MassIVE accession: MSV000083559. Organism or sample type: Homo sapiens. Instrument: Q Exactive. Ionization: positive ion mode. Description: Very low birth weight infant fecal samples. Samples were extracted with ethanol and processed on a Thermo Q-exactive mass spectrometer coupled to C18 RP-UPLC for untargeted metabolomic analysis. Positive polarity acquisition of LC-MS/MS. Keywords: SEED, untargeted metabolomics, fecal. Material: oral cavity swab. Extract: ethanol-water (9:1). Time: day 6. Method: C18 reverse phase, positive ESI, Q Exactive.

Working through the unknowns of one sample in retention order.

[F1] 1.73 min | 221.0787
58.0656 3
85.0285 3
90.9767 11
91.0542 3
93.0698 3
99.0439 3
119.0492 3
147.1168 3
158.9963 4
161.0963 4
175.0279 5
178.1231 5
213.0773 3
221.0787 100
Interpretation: Tentative composition C10H14NaO4+. A better scan would help confirm this.

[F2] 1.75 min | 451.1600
103.0754 18 C5H11O2+
123.0437 8 C7H7O2+
137.0599 29 C8H9O2+
139.0383 7 C7H7O3+
151.0391 23 C8H7O3+
165.0551 7 C9H9O3+
179.0705 19 C10H11O3+
203.0527 18 C6H12NaO6+
221.0808 22 C12H13O4+
271.0938 7 C14H16NaO4+
271.1195 8 C13H19O6+
303.0853 25 C14H16NaO6+
391.1949 18
451.1567 100 C20H28NaO10+ precursor
Interpretation: Tentative composition C20H28NaO10+. A better scan would help confirm this.

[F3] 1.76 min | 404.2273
81.0700 5 C6H9+
85.0286 57 C4H5O2+
87.0442 22 C4H7O2+
89.0599 5 C4H9O2+
109.1011 10 C8H13+
121.1013 6 C9H13+
123.1168 100 C9H15+
124.1203 10
147.1168 13 C11H15+
149.0963 7 C10H13O+
189.1275 20 C13H17O+
207.1381 62 C13H19O2+
208.1416 10
225.1487 13 C13H21O3+
Interpretation: [M+NH4]+ of C19H30O8; a weak lead is CC(=O)C=C(O)C1=C(C)CC(OC2OC(CO)C(O)C(O)C2O)CC1(C)C or something close to it. Likely class: Prenol lipids.
Structure candidates for C19H30O8 [M+NH4]+, most likely first: CC(=O)C=C(O)C1=C(C)CC(OC2OC(CO)C(O)C(O)C2O)CC1(C)C (0.30); CC(=O)C=CC12OC1(C)CC(OC1OC(CO)C(O)C(O)C1O)CC2(C)C (0.05); Citroside A, CC(=O)C=C=C1C(C)(C)CC(O)CC1(C)OC1OC(CO)C(O)C(O)C1O (0.04); none of these (0.61)

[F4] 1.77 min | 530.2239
205.0857 9 C12H13O3+
211.1110 10 C15H15O+
239.1064 50 C16H15O2+
240.1101 8
255.1019 18 C16H15O3+
283.0960 100 C17H15O4+
284.0998 18
303.1223 22 C17H19O5+
315.1221 96
316.1257 19
333.1331 65 C18H21O6+
334.1355 12
351.1442 81 C18H23O7+
352.1476 19
Interpretation: Tentative composition C24H36NO12+.

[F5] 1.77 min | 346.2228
95.0494 11 C6H7O+
99.0443 27 C5H7O2+
121.1012 23 C9H13+
137.0598 13 C8H9O2+
165.0910 11 C10H13O2+
167.1070 12 C10H15O2+
181.0859 11 C10H13O3+
183.1013 19 C10H15O3+
205.1228 11
247.1326 20 C15H19O3+ (loss of C2H13NO3)
265.1431 100 C15H21O4+ (loss of C2H11NO2)
266.1468 12
283.1534 71 C15H23O5+ (loss of C2H9NO)
346.2254 24 C17H32NO6+ precursor
Interpretation: Tentative composition C17H32NO6+.

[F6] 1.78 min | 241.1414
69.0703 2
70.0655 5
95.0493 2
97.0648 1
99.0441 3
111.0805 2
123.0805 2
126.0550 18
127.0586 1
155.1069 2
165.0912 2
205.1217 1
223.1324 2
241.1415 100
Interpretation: Low-mass fragments fit 70.0655 C4H8N+, 69.0703 C5H9+.

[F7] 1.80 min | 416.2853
87.0441 4 C4H7O2+
89.0598 100 C4H9O2+
90.0632 5
133.0860 84 C6H13O3+
134.0895 5
177.1122 30 C8H17O4+
221.1390 4 C10H21O5+
283.1745 5 C12H27O7+
285.0207 5
288.0534 6
327.2016 4 C14H31O8+ (loss of C4H11NO)
371.2278 46 C16H35O9+ (loss of C2H7N)
372.2313 9
416.2860 10 C18H42NO9+ precursor
Interpretation: C18H42NO9+; most likely C18H38O9 as [M+NH4]+. No structure assigned. Likely class: Organooxygen compounds.
Structure candidates for C18H38O9 [M+NH4]+, most likely first: 3,6,9,12,15,18,21,24-octaoxahexacosan-1-ol, CCOCCOCCOCCOCCOCCOCCOCCOCCO (0.41); none of these (0.59)

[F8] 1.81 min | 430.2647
87.0442 50 C4H7O2+
89.0598 85 C4H9O2+
103.0390 100 C4H7O3+
129.0543 9 C6H9O3+
131.0704 18 C6H11O3+
133.0860 52 C6H13O3+
147.0655 18 C6H11O4+
175.0957 8 C8H15O4+
177.1123 20 C8H17O4+
191.0907 10 C8H15O5+
235.1170 9 C10H19O6+
385.2085 39 C16H33O10+ (loss of C2H7N)
430.2672 15 C18H40NO10+ precursor
Interpretation: [M+NH4]+ of C18H36O10; best candidate, uncertain: CCOC(=O)COCCOCCOCCOCCOCCOCCOCCO. Likely class: Carboxylic acids and derivatives.
Structure candidates for C18H36O10 [M+NH4]+, most likely first: CCOC(=O)COCCOCCOCCOCCOCCOCCOCCO (0.68); COC(=O)CCOCCOCCOCCOCCOCCOCCOCCO (0.05); none of these (0.27)

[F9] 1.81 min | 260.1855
81.0701 22 C6H9+
95.0492 13 C6H7O+
95.0856 40 C7H11+
97.0649 14 C6H9O+
105.0699 13 C8H9+
111.0804 11 C7H11O+
123.0804 100 C8H11O+
141.0910 25 C8H13O2+
151.0755 50
169.0860 19
187.0967 23 C9H15O4+ (loss of C4H11N)
223.1322 12
225.1124 14
243.1227 54
Interpretation: Tentative composition C13H26NO4+.

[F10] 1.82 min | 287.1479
99.0441 24 C5H7O2+
101.0598 33 C5H9O2+
107.0493 29 C7H7O+
149.0962 50 C10H13O+
163.0755 57
167.0704 100 C9H11O3+
193.0862 31 C11H13O3+ (loss of C3H10O3)
195.1017 44 C11H15O3+ (loss of C3H8O3)
207.1380 85 C13H19O2+ (loss of CH4O4)
209.1176 25 C12H17O3+ (loss of C2H6O3)
213.1120 39 C11H17O4+ (loss of C3H6O2)
235.0969 29 C13H15O4+ (loss of CH8O2)
253.1069 65 C13H17O5+ (loss of CH6O)
271.1173 27 C13H19O6+ (loss of CH4)
Interpretation: C14H23O6+; most likely C14H22O6 as [M+H]+. No structure assigned.

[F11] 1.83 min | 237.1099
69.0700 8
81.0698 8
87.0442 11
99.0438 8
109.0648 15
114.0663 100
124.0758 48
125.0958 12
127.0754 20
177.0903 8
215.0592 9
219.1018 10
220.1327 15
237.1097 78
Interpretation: Low-mass fragments fit 87.0442 C4H7O2+, 81.0698 C6H9+, 69.0700 C5H9+.

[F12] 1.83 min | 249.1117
97.0649 14 C6H9O+
129.0699 7 C10H9+
131.0856 10 C10H11+
143.1069 8
157.0652 5 C11H9O+ (loss of C3H8O3)
159.0806 23 C11H11O+ (loss of C3H6O3)
161.0963 11 C11H13O+ (loss of C3H4O3)
187.0754 15 C12H11O2+ (loss of C2H6O2)
189.0906 11 C12H13O2+ (loss of C2H4O2)
195.1019 5 C11H15O3+ (loss of C3H2O)
204.0784 9 C12H12O3+•
209.0787 40
231.1016 7 C14H15O3+ (loss of H2O)
249.1115 100 C14H17O4+ precursor
Interpretation: C14H17O4+; most likely C14H16O4 as [M+H]+. No structure assigned.

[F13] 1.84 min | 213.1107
95.0855 41 C7H11+
99.0440 67 C5H7O2+
107.0856 56 C8H11+
109.0648 43 C7H9O+
131.0856 44 C10H11+ (loss of CH6O4)
135.0804 49 C9H11O+ (loss of C2H6O3)
149.0962 76 C10H13O+ (loss of CH2O2 + H2O)
153.0910 72 C9H13O2+ (loss of C2H4O2)
155.1067 46 C9H15O2+ (loss of C2H2O2)
159.0802 44 C11H11O+ (loss of 3 H2O)
167.1066 43 C10H15O2+ (loss of CH2O2)
177.0911 91 C11H13O2+ (loss of 2 H2O)
195.1022 54 C11H15O3+ (loss of H2O)
213.1111 100 C11H17O4+ precursor
Interpretation: C11H17O4+; most likely C11H16O4 as [M+H]+. No structure assigned.

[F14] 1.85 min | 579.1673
73.0286 2 C3H5O2+
98.8819 2
116.0702 2
123.0436 3 C7H7O2+
140.0683 3
175.0362 10 C8H8NaO3+
181.0493 2 C9H9O4+
231.0595 2
236.2852 2
237.0723 13 C10H14NaO5+
362.9665 2
365.0834 3 C15H18NaO9+
388.1577 2
579.1682 100 C25H32NaO14+ precursor
Interpretation: C25H32NaO14+; most likely C25H32O14 as [M+Na]+. No structure assigned. A better scan would help confirm this.

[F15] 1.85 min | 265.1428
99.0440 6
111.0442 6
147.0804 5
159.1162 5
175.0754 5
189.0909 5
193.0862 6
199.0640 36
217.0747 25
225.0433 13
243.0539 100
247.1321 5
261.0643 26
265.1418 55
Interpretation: The ion is C15H21O4+. A better scan would help confirm this. Some main peaks are unassigned, so the spectrum may be mixed.

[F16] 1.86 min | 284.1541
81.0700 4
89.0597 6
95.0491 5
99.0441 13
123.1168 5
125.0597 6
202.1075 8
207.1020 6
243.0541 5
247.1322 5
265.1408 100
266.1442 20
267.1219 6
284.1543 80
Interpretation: Low-mass fragments fit 123.1168 C9H15+, 89.0597 C4H9O2+.

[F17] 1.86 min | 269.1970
70.0655 100 C4H8N+
71.0687 4
109.0649 7 C7H9O+
112.0869 73 C5H10N3+
169.0859 5
187.0965 5
233.1173 5
269.1978 22 C13H25N4O2+ precursor
Interpretation: Tentative composition C13H25N4O2+.

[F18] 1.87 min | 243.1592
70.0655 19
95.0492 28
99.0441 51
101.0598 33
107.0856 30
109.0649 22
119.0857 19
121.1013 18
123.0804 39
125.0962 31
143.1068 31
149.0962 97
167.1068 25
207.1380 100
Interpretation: Precursor loses 2 H2O to 207.1380. Low-mass fragments fit 121.1013 C9H13+, 107.0856 C8H11+, 70.0655 C4H8N+.

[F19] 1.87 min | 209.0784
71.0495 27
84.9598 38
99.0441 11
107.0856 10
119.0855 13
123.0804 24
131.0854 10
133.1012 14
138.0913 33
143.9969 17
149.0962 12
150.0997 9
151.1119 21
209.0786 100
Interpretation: Tentative composition C9H14NaO4+.

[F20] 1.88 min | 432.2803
87.0441 5 C4H7O2+
89.0598 100 C4H9O2+
90.0631 4
133.0859 58 C6H13O3+
177.1122 15 C8H17O4+
415.2539 11 C18H39O10+ (loss of NH3)
Interpretation: Likely Nonaethylene glycol, OCCOCCOCCOCCOCCOCCOCCOCCOCCO (C18H38O10, [M+NH4]+). Likely class: Organooxygen compounds.
Structure candidates for C18H38O10 [M+NH4]+, most likely first: Nonaethylene glycol, OCCOCCOCCOCCOCCOCCOCCOCCOCCO (0.88); none of these (0.12)

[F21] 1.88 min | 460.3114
87.0441 6 C4H7O2+
89.0598 100 C4H9O2+
133.0859 77 C6H13O3+
134.0893 5
177.1121 23 C8H17O4+
221.1384 5 C10H21O5+
415.2536 26 C18H39O10+ (loss of C2H7N)
416.2570 6
460.3117 9 C20H46NO10+ precursor
Interpretation: [M+NH4]+ of C20H42O10; best candidate, uncertain: PEG-10EO, CCOCCOCCOCCOCCOCCOCCOCCOCCOCCO. Likely class: Organooxygen compounds.
Structure candidates for C20H42O10 [M+NH4]+, most likely first: PEG-10EO, CCOCCOCCOCCOCCOCCOCCOCCOCCOCCO (0.55); none of these (0.45)

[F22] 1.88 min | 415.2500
81.0700 5 C6H9+
87.0441 6 C4H7O2+
89.0598 100 C4H9O2+
99.0440 16 C5H7O2+
123.1168 18 C9H15+
133.0859 57 C6H13O3+
134.0892 4
159.0652 14 C7H11O4+
177.1122 12 C8H17O4+
202.1071 5
216.1232 54
Interpretation: Likely Nonaethylene glycol, OCCOCCOCCOCCOCCOCCOCCOCCOCCO (C18H38O10, [M+H]+). Likely class: Organooxygen compounds.
Structure candidates for C18H38O10 [M+H]+, most likely first: Nonaethylene glycol, OCCOCCOCCOCCOCCOCCOCCOCCOCCO (0.86); none of these (0.14)

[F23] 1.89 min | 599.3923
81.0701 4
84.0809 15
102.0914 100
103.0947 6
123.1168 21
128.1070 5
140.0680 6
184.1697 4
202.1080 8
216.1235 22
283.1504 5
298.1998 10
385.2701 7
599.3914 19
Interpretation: Low-mass fragments fit 123.1168 C9H15+, 84.0809 C5H10N+.

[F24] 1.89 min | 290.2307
88.0394 66
99.0441 45 C5H7O2+
109.1015 27 C8H13+
127.0753 42 C7H11O2+
133.1013 26 C10H13+
144.1017 31
153.0908 32 C9H13O2+
154.1226 100 C9H16NO+
173.1323 27 C13H17+
209.1538 96 C13H21O2+ (loss of C2H11NO2)
237.1117 36
244.1542 62
246.1697 29 C12H24NO4+ (loss of C3H8)
255.1227 30
Interpretation: Tentative composition C15H32NO4+.

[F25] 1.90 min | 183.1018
74.0603 29
81.0701 21 C6H9+
95.0856 26 C7H11+ (loss of C3H4O3)
99.0441 100 C5H7O2+ (loss of C5H8O)
113.9637 81
119.0856 19 C9H11+ (loss of CH2O2 + H2O)
123.0804 60 C8H11O+ (loss of C2H4O2)
125.0597 28 C7H9O2+ (loss of C3H6O)
131.9743 30
137.0961 30 C9H13O+ (loss of CH2O2)
155.1067 24 C9H15O2+ (loss of CO)
159.9692 19
165.0911 39 C10H13O2+ (loss of H2O)
183.1018 48 C10H15O3+ precursor
Interpretation: C10H15O3+; most likely C10H14O3 as [M+H]+. No structure assigned.

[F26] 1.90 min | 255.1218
83.0217 6
99.0440 9 C5H7O2+
109.0650 5 C7H9O+
111.0805 4 C7H11O+
195.0992 100 C9H16NaO3+ (loss of C2H4O2)
196.1025 12
211.1443 12
237.1117 5
255.1200 65 C11H20NaO5+ precursor
Interpretation: Tentative composition C11H20NaO5+.

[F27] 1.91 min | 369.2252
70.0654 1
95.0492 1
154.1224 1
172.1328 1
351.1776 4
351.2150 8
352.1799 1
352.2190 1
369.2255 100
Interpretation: C18H34NaO6+; most likely C18H34O6 as [M+Na]+. No structure assigned.

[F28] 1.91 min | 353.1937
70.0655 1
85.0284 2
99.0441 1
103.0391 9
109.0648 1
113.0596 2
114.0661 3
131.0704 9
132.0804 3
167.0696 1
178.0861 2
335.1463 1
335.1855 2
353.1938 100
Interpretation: Low-mass fragments fit 132.0804 C9H10N+, 103.0391 C4H7O3+, 85.0284 C4H5O2+, 70.0655 C4H8N+.

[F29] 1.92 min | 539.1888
87.0440 2 C4H7O2+
140.0681 3
167.0703 3 C9H11O3+
175.0367 56 C8H8NaO3+
176.0399 6
195.0988 2 C9H16NaO3+
249.1128 14 C14H17O4+
267.1559 2 C13H24NaO4+
281.1348 15 C13H22NaO5+
283.1526 2
297.1664 2
539.1879 100 C27H32NaO10+ precursor
Interpretation: [M+Na]+ of C27H32O10; a weak lead is COc1cc(C(O)C(CO)Oc2ccc(C(O)C(CO)c3ccc(O)c(OC)c3)cc2OC)ccc1O or something close to it. This ion alone may not settle the call.
